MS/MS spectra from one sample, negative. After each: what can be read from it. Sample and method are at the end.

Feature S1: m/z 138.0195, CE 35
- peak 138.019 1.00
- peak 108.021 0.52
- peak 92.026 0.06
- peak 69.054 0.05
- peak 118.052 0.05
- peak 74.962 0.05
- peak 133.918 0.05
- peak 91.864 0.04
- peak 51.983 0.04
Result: Ion formula C6H4NO3-; adduct and structure open. A better scan would help confirm this. It comes off at 8.0 min.

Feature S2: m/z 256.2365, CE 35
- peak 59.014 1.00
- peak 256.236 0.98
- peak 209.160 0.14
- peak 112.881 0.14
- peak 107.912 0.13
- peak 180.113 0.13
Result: Likely formula C16H32O2 ([M-H]-, ion C16H31O2-). The selected precursor is its M+1 isotope peak. Confidence 0.74. It comes off at 8.0 min.

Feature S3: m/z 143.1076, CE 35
- peak 59.014 1.00 = C2H3O2- (C6H12 lost)
- peak 143.107 0.22 = C8H15O2- (precursor)
- peak 61.018 0.06
- peak 99.006 0.05
- peak 80.916 0.05
- peak 60.993 0.04
Result: Likely formula C8H16O2 ([M-H]-, ion C8H15O2-). Confidence 0.85. It comes off at 8.0 min.
Possible structures for C8H16O2 [M-H]- (probability): octanoate, CCCCCCCC(=O)O 27%; Hexyl acetate, CCCCCCOC(C)=O 6%; other 67%

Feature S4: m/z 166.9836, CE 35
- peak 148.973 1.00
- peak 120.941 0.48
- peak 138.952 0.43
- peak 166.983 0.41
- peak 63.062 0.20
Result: Likely inorganic or metal-containing ion. Confidence 0.65. It comes off at 7.9 min.

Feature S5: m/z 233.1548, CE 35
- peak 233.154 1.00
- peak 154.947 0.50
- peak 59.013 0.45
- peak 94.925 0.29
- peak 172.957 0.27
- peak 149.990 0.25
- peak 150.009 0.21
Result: Best ion formula, uncertain: C15H21O2-. A better scan would help confirm this. Much of the strong signal is not assigned to this ion. It comes off at 8.0 min.

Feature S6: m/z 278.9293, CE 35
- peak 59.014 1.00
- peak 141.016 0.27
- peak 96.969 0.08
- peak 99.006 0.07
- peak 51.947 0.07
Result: Likely salt cluster ion: C4H6O8ClNaK-. Confidence 0.97. It comes off at 8.0 min.

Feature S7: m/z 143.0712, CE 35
- peak 59.014 1.00 = C2H3O2- (C5H8O lost)
- peak 99.006 0.06
- peak 61.018 0.06
- peak 80.916 0.03
Result: Likely formula C7H12O3 ([M-H]-, ion C7H11O3-). Confidence 0.77. The spectrum may be mixed. It comes off at 8.0 min.

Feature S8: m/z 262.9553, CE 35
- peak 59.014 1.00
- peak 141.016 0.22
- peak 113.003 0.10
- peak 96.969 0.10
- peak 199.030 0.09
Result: Likely salt cluster ion: C4H4O6ClF3Na-. Confidence 0.97. It comes off at 8.0 min.

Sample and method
Organism or sample type: Vibrio cholerae
Instrument: Thermo Fusion Orbitrap
Study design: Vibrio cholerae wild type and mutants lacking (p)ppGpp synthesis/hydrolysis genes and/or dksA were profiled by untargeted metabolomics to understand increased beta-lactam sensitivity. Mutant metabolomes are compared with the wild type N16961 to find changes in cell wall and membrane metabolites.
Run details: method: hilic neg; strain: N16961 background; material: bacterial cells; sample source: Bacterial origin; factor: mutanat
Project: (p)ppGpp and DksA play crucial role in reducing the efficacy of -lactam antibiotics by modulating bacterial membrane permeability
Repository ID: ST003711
